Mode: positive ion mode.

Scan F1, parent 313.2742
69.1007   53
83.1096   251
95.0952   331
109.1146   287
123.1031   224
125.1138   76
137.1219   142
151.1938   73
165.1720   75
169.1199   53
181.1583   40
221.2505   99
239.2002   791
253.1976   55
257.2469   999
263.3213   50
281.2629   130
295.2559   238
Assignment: Composition C19H37O3+; not identified further. It comes off at 9.6 min.

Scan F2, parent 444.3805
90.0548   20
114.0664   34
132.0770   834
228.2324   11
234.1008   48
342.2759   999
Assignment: Best ion formula, uncertain: C24H50N3O4+. A better scan would help confirm this. (p = 0.69). It comes off at 9.7 min.
Peaks: 342.2759 = C18H36N3O3+; 132.0770 = C4H10N3O2+

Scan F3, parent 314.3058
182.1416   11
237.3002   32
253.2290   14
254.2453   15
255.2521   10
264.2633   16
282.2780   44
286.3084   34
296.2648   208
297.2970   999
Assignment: Best ion formula, uncertain: C19H40NO2+. Much of the strong signal is not assigned to this ion. It comes off at 9.8 min.

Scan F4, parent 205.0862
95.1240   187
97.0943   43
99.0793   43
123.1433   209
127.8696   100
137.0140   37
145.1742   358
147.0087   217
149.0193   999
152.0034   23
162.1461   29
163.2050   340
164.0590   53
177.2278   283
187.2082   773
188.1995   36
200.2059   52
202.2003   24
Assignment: Best ion formula, uncertain: C12H13O3+. A better scan would help confirm this. Much of the strong signal is not assigned to this ion. It comes off at 9.8 min.

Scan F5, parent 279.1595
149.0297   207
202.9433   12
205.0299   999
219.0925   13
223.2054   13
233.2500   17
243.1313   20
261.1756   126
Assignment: Composition C16H23O4+; not identified further. A better scan would help confirm this. Much of the strong signal is not assigned to this ion. It comes off at 10.0 min.

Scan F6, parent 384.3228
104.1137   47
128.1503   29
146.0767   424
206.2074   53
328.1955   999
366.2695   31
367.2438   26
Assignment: Composition C21H42N3O3+; not identified further. A better scan would help confirm this. It comes off at 10.0 min.

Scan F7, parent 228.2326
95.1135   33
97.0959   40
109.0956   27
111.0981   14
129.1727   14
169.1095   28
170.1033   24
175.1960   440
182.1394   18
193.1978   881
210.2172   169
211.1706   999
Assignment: Best ion formula, uncertain: C14H30NO+. It comes off at 10.1 min.

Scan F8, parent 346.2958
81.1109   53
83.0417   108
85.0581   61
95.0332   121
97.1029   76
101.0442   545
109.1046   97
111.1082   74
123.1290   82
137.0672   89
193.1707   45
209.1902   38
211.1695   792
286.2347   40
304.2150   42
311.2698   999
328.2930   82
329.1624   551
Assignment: Best ion formula, uncertain: C19H40NO4+. A better scan would help confirm this. Much of the strong signal is not assigned to this ion. It comes off at 10.1 min.

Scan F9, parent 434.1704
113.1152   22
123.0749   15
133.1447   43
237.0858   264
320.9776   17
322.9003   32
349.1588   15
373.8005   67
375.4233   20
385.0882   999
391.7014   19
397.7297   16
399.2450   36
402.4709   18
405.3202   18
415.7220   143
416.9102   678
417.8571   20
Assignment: Best ion formula, uncertain: C22H26F2N3O2S+. A better scan would help confirm this. Much of the strong signal is not assigned to this ion. It comes off at 10.1 min.

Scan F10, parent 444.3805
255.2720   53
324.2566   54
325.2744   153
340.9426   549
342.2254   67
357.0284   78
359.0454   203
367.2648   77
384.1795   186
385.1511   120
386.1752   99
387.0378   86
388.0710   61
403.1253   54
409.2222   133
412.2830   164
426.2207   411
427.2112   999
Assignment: Likely siloxane background ion. A better scan would help confirm this. (p = 0.93). It comes off at 10.2 min.

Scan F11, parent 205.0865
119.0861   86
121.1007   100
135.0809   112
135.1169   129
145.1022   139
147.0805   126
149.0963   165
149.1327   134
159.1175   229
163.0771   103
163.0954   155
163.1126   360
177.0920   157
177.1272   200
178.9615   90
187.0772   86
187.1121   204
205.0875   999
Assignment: Best ion formula, uncertain: C12H13O3+. A better scan would help confirm this. It comes off at 10.2 min.

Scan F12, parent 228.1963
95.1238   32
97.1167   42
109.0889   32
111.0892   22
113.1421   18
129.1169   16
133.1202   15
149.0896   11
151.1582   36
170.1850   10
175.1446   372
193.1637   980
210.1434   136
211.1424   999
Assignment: Best ion formula, uncertain: C13H26NO2+. Much of the strong signal is not assigned to this ion. It comes off at 10.3 min.

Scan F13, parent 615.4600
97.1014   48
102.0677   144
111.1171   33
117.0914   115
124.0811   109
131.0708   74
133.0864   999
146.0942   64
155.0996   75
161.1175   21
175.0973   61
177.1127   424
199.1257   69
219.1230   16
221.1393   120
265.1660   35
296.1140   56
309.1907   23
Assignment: Small ions: 133.0864 C6H13O3+, 131.0708 C6H11O3+, 117.0914 C6H13O2+. Commonly read as 133.0864 (polyethylene glycol unit), though other structures fit. Tentative formulas, best first: C33H63N2O8+ (score 0.09, explains 83%). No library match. It comes off at 10.3 min.

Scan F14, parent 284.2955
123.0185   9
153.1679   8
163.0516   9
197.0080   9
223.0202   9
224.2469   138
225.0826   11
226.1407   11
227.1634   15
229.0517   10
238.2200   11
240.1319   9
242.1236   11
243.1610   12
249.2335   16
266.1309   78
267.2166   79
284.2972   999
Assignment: Best ion formula, uncertain: C18H38NO+. It comes off at 10.4 min.

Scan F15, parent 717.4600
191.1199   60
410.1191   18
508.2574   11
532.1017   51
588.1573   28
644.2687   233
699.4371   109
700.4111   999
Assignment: Best ion formula, uncertain: C42H61N4O6+. A better scan would help confirm this. Much of the strong signal is not assigned to this ion. It comes off at 10.5 min.

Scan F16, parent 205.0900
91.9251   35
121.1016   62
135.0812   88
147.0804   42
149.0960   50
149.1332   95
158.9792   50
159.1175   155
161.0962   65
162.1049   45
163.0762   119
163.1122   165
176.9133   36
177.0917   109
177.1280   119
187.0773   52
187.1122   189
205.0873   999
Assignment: No confident formula. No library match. It comes off at 10.8 min.

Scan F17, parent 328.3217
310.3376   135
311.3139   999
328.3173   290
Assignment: Composition C20H42NO2+; not identified further. A better scan would help confirm this. Much of the strong signal is not assigned to this ion. It comes off at 10.9 min.

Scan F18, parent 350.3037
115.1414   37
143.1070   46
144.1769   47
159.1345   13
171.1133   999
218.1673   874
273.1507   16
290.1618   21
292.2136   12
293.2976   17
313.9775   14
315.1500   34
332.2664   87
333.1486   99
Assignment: Best ion formula, uncertain: C20H41NNaO2+. Another ion of the same compound would help confirm this. It comes off at 10.9 min.

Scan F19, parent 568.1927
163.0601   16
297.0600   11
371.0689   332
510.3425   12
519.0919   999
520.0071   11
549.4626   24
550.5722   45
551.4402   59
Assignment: Likely siloxane background ion. A better scan would help confirm this. (p = 0.93). It comes off at 11.1 min.

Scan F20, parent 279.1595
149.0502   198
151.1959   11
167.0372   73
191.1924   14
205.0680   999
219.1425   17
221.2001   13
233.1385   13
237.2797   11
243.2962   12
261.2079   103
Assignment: Composition C16H23O4+; not identified further. A better scan would help confirm this. Much of the strong signal is not assigned to this ion. It comes off at 11.1 min.

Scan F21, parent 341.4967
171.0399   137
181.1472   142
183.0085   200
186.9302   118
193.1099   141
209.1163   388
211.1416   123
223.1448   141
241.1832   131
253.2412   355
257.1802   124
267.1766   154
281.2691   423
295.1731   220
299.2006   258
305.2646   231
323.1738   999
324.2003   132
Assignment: No confident formula. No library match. It comes off at 11.1 min.

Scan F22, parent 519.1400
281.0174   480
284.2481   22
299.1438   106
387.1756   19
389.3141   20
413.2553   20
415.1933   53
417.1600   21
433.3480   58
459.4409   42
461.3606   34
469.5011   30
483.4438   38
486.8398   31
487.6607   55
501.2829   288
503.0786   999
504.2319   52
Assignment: Likely siloxane background ion. A better scan would help confirm this. (p = 0.93). It comes off at 11.1 min.

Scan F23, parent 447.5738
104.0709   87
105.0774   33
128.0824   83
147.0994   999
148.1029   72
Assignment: Small ions: 128.0824 C5H10N3O+, 104.0709 C4H10NO2+. No confident formula. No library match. It comes off at 11.6 min.

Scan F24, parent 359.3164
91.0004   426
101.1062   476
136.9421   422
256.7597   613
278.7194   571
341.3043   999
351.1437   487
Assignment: Composition C21H43O4+; not identified further. It comes off at 11.6 min.

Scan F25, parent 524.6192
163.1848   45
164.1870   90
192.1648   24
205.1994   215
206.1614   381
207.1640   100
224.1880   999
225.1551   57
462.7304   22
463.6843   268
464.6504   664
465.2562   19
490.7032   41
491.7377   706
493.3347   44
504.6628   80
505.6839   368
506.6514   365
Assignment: Likely inorganic or metal-containing ion. A better scan would help confirm this. (p = 0.78). It comes off at 11.7 min.

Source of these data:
MS platform: LTQ Velos ETD
Method: LC-MS/MS lipidomics, positive mode
Run type: pooled QC
Dataset: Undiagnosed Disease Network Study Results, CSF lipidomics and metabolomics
